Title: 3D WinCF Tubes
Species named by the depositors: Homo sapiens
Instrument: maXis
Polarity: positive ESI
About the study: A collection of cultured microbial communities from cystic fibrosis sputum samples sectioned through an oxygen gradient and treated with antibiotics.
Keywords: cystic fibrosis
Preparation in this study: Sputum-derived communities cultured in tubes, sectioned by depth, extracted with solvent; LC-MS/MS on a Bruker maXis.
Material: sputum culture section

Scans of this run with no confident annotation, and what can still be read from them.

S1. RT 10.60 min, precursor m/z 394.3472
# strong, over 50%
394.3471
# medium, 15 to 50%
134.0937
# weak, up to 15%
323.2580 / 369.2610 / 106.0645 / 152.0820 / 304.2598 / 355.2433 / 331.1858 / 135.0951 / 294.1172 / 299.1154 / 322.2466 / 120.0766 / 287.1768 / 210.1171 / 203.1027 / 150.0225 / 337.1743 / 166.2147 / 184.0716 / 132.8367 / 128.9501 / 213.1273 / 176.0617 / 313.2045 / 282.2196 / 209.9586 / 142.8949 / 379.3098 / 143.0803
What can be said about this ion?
Ion formula probably C28H44N+.

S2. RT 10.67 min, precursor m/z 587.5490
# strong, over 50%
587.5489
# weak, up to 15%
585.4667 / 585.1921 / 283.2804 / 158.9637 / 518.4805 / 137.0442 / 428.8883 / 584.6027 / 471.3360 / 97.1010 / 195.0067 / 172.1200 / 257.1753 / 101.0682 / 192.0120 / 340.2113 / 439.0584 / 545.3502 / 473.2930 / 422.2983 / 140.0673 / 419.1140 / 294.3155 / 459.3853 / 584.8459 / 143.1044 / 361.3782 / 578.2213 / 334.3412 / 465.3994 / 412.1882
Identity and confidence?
Ion formula probably C36H72N2NaO2+. Another ion of the same compound would help confirm this.

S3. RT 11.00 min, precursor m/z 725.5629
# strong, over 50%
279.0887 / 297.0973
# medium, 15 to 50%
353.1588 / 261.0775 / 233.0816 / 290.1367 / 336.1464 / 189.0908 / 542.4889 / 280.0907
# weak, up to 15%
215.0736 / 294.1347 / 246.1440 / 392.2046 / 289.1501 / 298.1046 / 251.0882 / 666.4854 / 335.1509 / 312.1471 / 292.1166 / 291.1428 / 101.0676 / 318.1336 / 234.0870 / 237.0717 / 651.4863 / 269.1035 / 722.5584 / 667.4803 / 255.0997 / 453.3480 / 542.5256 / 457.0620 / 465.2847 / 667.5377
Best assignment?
Neutral losses: C3H9N to 666.4854.

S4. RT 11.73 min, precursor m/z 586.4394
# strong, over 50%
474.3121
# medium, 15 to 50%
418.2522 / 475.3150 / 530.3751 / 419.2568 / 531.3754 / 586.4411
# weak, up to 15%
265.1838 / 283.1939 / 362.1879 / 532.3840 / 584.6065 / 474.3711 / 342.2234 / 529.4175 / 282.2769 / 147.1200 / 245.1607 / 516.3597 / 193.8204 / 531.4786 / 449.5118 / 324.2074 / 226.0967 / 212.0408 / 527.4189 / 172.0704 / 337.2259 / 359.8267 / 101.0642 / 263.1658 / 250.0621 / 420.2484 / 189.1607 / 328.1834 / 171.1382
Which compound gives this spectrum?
Ion formula probably C38H56N3O2+. This scan alone may not settle the call. Estimated probability 0.72.
Fragment ions: 586.4411 precursor; 532.3840 C34H50N3O2+ loss of C4H6; 530.3751 C34H48N3O2+ loss of C4H8; 529.4175 C36H53N2O+ loss of C2H3NO; 516.3597 C33H46N3O2+ loss of C5H10; 474.3711 C33H48NO+ loss of C5H8N2O; 474.3121 C30H40N3O2+ loss of C8H16; 362.1879 C22H24N3O2+; 342.2234 C25H28N+; 337.2259 C22H29N2O+; 324.2074 C20H26N3O+; 282.2769 C18H36NO+; 226.0967 C13H12N3O+; 189.1607 C9H21N2O2+; 171.1382 C10H19O2+

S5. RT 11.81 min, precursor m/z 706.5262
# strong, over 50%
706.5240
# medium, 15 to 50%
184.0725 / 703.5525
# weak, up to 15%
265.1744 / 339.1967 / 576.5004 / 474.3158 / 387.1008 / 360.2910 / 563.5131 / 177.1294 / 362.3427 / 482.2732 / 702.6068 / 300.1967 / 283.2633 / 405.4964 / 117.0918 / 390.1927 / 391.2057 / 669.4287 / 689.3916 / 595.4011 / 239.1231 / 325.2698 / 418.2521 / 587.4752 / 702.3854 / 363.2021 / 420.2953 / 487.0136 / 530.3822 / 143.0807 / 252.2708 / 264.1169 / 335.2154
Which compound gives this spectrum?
Low-mass fragments fit 117.0918 C6H13O2+.

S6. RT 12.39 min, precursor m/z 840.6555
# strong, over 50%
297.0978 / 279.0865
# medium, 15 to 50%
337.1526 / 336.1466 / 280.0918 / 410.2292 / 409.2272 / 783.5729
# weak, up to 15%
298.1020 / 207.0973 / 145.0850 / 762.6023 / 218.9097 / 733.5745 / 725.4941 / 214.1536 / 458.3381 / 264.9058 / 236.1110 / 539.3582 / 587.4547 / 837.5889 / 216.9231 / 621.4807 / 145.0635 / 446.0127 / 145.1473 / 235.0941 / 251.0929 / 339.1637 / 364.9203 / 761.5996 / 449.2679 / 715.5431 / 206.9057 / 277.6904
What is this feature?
Ion formula probably C48H90NO10+. This scan alone may not settle the call. Estimated probability 0.76.
Fragment ions: 762.6023 C42H84NO10+ loss of C6H6; 733.5745 C41H81O10+ loss of C7H9N; 587.4547 C33H63O8+; 539.3582 C30H51O8+; 458.3381 C32H44NO+; 449.2679 C29H37O4+; 410.2292 C25H32NO4+; 339.1637 C14H27O9+; 297.0978 C14H17O7+; 279.0865 C14H15O6+; 236.1110 C9H18NO6+; 235.0941 C13H15O4+; 145.0850 C7H13O3+; 145.0635 C10H9O+

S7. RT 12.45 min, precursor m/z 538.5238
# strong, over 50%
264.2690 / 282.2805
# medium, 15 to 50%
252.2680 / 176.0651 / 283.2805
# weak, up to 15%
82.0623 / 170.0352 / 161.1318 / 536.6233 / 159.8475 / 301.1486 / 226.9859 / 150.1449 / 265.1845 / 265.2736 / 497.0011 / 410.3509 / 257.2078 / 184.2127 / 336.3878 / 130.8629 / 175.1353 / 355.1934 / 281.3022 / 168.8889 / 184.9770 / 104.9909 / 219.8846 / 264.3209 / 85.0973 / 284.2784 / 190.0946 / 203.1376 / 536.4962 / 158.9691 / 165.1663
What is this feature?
The ion is C34H68NO3+. This scan alone may not settle the call.

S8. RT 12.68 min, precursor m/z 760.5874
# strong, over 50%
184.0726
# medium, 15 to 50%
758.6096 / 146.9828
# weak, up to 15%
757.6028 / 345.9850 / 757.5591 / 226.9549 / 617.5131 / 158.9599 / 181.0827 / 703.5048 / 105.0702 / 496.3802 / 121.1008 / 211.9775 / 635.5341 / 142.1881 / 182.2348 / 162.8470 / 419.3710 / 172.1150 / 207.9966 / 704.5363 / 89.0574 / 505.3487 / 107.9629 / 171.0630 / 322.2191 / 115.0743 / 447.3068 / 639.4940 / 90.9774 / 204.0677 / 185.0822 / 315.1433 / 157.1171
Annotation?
Likely the lipid PC 34:1 (C42H82NO8P, [M+H]+). Estimated probability 0.75.
Fragment ions: 639.4940 C34H72O8P+ loss of C8H11N; 635.5341 C36H76O6P+ loss of C6H7NO2; 617.5131 C39H69O5+ loss of C3H14NO3P; 419.3710 C24H51O5+; 146.9828 C4H4O4P+; 121.1008 C9H13+; 115.0743 C6H11O2+; 105.0702 C8H9+

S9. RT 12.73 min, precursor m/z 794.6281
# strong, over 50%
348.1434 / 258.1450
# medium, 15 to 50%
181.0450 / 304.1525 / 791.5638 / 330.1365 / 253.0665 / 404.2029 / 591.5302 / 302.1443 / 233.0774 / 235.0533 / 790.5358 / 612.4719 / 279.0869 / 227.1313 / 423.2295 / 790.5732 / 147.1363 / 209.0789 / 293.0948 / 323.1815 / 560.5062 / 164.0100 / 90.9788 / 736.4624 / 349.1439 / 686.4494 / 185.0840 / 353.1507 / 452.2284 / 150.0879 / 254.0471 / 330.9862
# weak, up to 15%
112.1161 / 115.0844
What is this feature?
Ion formula probably C50H84NO6+. Estimated probability 0.58.
Fragment ions: 591.5302 C38H71O4+; 560.5062 C36H66NO3+; 423.2295 C30H31O2+; 353.1507 C25H21O2+; 348.1434 C18H22NO6+; 323.1815 C18H27O5+; 304.1525 C17H22NO4+; 293.0948 C22H13O+; 279.0869 C14H15O6+; 209.0789 C11H13O4+; 147.1363 C8H19O2+

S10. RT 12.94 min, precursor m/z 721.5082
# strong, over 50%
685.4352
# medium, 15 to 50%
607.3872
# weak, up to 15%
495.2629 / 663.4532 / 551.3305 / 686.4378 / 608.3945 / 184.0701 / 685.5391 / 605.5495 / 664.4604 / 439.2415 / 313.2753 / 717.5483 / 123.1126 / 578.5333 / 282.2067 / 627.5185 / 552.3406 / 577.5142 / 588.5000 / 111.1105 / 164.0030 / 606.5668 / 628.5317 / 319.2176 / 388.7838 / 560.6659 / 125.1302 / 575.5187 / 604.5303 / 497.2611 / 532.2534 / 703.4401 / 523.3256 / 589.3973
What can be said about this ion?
Ion formula probably C44H70N2O4P+. Another ion of the same compound would help confirm this. Some main peaks are unassigned, so the spectrum may be mixed.
